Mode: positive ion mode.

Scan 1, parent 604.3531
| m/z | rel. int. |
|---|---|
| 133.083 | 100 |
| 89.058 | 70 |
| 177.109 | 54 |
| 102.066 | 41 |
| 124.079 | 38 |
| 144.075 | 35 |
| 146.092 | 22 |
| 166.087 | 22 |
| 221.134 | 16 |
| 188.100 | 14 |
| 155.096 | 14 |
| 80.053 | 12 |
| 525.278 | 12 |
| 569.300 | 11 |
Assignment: Unassigned. RT 4.7 min.

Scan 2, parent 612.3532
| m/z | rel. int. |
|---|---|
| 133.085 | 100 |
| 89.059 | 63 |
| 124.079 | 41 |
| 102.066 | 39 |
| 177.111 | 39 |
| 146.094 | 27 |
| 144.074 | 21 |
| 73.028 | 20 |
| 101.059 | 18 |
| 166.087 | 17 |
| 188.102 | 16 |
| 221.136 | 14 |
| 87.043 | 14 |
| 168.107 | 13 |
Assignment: Fragments with one fitting formula: 89.059 C4H9O2+, 87.043 C4H7O2+, 73.028 C3H5O2+. RT 5.2 min.

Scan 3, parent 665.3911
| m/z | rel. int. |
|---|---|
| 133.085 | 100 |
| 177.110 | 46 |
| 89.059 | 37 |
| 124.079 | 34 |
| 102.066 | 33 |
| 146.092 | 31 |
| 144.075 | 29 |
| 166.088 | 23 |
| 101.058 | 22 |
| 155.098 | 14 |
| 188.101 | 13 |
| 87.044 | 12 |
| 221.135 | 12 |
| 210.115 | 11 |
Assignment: Fragments with one fitting formula: 89.059 C4H9O2+, 87.044 C4H7O2+. RT 5.1 min.

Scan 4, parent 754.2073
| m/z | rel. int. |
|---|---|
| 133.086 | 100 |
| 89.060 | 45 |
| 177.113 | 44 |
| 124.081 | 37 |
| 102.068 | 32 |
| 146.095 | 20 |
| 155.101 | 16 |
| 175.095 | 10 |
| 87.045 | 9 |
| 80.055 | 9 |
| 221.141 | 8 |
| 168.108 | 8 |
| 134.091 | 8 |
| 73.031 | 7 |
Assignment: Fragments with one fitting formula: 89.060 C4H9O2+, 87.045 C4H7O2+. RT 4.9 min.

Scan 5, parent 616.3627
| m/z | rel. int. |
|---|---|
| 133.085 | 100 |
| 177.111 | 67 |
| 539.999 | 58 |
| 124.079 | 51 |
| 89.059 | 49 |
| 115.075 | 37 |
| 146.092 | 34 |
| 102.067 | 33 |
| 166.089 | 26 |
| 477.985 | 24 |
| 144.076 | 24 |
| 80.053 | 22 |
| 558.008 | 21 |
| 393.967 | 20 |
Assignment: Fragments with one fitting formula: 89.059 C4H9O2+. RT 5.2 min.

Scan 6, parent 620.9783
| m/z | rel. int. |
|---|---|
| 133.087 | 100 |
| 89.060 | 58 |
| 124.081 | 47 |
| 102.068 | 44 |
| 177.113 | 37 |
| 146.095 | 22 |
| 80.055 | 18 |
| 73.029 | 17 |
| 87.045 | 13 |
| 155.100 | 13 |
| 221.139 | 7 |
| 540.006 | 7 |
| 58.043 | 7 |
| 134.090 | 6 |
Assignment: Fragments with one fitting formula: 89.060 C4H9O2+, 87.045 C4H7O2+, 73.029 C3H5O2+. RT 4.8 min.

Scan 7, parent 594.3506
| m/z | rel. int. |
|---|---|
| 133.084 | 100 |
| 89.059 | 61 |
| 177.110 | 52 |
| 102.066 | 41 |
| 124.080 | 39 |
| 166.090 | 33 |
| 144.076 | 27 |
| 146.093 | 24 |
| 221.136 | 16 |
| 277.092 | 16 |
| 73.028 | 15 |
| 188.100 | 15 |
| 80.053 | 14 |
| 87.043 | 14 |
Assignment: Fragments with one fitting formula: 89.059 C4H9O2+, 87.043 C4H7O2+, 73.028 C3H5O2+. RT 5.2 min.

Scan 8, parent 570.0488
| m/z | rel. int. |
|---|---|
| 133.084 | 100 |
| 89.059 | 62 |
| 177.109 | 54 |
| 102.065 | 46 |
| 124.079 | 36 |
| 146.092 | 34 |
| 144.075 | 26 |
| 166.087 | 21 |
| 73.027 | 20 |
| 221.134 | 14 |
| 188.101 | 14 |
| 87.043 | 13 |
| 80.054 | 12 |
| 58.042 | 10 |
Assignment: Fragments with one fitting formula: 102.065 C3H8N3O+, 89.059 C4H9O2+, 87.043 C4H7O2+, 73.027 C3H5O2+. RT 5.1 min.

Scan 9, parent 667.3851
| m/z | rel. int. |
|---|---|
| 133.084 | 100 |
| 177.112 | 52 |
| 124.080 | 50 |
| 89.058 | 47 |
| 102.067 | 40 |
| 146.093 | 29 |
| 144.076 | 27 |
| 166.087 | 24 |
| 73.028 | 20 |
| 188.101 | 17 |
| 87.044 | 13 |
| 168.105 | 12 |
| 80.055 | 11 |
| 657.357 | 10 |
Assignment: Fragments with one fitting formula: 89.058 C4H9O2+, 87.044 C4H7O2+, 73.028 C3H5O2+. RT 5.2 min.

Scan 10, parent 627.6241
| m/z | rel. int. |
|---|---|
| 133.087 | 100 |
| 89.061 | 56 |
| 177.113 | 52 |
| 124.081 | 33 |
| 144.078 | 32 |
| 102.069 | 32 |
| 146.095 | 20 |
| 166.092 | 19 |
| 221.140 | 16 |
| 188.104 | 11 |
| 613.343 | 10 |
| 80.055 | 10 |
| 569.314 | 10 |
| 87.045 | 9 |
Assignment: Fragments with one fitting formula: 89.061 C4H9O2+, 87.045 C4H7O2+. RT 4.7 min.

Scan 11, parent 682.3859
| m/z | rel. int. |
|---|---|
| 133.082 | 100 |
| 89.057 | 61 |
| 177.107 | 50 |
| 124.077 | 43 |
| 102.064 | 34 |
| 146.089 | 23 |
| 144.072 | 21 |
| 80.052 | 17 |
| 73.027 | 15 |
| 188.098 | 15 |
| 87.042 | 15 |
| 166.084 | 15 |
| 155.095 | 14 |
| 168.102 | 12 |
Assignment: Fragments with one fitting formula: 73.027 C3H5O2+. RT 5.1 min.

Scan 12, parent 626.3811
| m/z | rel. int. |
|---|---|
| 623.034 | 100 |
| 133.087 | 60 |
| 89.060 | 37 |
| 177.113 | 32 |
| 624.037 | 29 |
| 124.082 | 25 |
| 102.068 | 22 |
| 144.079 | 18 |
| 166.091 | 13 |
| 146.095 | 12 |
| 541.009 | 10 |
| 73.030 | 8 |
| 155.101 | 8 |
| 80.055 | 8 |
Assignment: Fragments with one fitting formula: 89.060 C4H9O2+, 73.030 C3H5O2+. RT 4.7 min.

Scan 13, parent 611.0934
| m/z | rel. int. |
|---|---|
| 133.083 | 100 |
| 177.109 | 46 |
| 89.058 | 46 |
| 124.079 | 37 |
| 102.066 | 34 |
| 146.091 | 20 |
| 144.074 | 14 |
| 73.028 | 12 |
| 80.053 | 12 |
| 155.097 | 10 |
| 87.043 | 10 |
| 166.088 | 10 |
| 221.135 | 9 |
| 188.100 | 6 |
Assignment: Fragments with one fitting formula: 87.043 C4H7O2+, 73.028 C3H5O2+. RT 4.7 min.

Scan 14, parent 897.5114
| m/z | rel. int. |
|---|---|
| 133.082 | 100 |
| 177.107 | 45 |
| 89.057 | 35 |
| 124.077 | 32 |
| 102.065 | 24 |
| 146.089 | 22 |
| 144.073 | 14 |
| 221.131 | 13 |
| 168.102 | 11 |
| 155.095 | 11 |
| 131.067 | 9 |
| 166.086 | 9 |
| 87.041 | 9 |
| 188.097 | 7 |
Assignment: No annotation. RT 5.0 min.

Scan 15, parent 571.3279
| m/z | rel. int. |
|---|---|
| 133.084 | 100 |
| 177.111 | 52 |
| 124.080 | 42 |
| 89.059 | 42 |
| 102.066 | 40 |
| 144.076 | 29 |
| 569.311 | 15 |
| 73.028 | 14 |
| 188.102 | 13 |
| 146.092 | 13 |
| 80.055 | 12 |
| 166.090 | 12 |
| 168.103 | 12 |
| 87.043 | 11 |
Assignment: Fragments with one fitting formula: 89.059 C4H9O2+, 87.043 C4H7O2+, 73.028 C3H5O2+. RT 5.2 min.

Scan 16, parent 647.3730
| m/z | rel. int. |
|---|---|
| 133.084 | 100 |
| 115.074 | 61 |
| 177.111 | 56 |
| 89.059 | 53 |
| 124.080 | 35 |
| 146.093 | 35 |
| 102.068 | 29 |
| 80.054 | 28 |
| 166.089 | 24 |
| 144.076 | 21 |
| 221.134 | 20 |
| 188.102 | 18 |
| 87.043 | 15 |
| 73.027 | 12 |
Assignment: Best ion formula, uncertain: C34H56NaO10+. This spectrum alone may not be enough to confirm it. RT 5.3 min.

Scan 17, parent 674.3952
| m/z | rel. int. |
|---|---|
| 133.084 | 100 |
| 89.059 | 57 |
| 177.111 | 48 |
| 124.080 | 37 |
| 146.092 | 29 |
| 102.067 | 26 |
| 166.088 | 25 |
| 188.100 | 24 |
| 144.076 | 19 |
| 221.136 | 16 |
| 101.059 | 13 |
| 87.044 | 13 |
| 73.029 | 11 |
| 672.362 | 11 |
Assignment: Fragments with one fitting formula: 89.059 C4H9O2+, 87.044 C4H7O2+, 73.029 C3H5O2+. RT 5.2 min.

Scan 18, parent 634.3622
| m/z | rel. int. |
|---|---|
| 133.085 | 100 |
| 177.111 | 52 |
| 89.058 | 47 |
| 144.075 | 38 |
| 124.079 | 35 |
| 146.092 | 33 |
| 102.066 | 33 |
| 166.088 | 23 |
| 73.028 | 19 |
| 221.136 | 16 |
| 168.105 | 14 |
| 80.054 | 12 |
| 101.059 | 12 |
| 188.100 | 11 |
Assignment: Fragments with one fitting formula: 73.028 C3H5O2+. RT 5.2 min.

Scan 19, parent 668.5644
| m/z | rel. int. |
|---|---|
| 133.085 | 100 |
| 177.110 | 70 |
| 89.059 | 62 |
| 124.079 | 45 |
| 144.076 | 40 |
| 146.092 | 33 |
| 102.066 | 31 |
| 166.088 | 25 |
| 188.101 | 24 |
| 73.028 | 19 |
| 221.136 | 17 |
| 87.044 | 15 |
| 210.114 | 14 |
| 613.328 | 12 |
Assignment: Fragments with one fitting formula: 89.059 C4H9O2+, 87.044 C4H7O2+, 73.028 C3H5O2+. RT 5.1 min.

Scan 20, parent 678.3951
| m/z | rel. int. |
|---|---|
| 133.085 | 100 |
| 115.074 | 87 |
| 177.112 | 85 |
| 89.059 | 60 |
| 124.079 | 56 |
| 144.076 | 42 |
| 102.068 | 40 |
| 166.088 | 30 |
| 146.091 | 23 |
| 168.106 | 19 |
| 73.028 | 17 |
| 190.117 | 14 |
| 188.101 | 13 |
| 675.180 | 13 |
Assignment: Fragments with one fitting formula: 89.059 C4H9O2+, 73.028 C3H5O2+. RT 5.3 min.

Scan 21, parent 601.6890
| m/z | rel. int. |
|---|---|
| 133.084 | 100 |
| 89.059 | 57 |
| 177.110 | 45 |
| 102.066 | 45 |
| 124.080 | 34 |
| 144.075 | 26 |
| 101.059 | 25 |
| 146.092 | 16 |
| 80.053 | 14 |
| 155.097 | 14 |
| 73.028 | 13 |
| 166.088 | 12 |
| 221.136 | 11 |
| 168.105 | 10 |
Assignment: Fragments with one fitting formula: 89.059 C4H9O2+, 73.028 C3H5O2+. RT 5.2 min.

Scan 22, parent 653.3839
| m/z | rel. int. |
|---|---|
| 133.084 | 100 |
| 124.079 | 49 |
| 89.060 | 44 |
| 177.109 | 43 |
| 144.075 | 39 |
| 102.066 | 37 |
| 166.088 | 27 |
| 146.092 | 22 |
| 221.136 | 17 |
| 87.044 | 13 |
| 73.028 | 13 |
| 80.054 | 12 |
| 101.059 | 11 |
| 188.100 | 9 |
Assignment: Fragments with one fitting formula: 89.060 C4H9O2+, 87.044 C4H7O2+, 73.028 C3H5O2+. RT 5.1 min.

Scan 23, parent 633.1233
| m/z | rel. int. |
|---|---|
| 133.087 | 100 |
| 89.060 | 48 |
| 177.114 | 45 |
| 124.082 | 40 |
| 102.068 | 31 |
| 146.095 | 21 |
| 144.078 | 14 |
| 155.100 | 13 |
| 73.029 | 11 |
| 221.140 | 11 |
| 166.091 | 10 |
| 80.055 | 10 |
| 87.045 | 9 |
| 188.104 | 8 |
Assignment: Fragments with one fitting formula: 89.060 C4H9O2+, 87.045 C4H7O2+, 73.029 C3H5O2+. RT 4.7 min.

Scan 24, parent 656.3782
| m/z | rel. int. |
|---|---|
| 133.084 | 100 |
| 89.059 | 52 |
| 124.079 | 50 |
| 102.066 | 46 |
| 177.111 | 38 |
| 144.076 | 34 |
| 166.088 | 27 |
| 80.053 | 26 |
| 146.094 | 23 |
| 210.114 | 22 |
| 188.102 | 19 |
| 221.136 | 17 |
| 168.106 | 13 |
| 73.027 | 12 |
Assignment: Fragments with one fitting formula: 89.059 C4H9O2+, 73.027 C3H5O2+. RT 5.2 min.

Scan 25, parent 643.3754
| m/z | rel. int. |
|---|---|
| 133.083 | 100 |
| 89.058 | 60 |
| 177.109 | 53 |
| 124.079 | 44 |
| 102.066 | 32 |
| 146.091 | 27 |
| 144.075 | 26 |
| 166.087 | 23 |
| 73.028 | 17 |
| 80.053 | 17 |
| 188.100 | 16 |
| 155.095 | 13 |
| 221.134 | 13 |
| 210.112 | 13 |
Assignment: Fragments with one fitting formula: 73.028 C3H5O2+. RT 5.1 min.

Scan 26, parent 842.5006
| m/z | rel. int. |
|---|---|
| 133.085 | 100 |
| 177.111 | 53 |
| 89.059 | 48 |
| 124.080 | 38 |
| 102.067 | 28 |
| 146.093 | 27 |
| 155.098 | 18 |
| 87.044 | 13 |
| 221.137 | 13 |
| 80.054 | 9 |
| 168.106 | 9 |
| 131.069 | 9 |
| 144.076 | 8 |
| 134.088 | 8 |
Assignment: Fragments with one fitting formula: 89.059 C4H9O2+, 87.044 C4H7O2+. RT 4.9 min.

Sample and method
Sample origin: Homo sapiens
MS platform: impact
Material: feces
Clinical group: Crohn's disease
Treatment: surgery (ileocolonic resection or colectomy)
Title: SEED Grants - IBD Fecal
Repository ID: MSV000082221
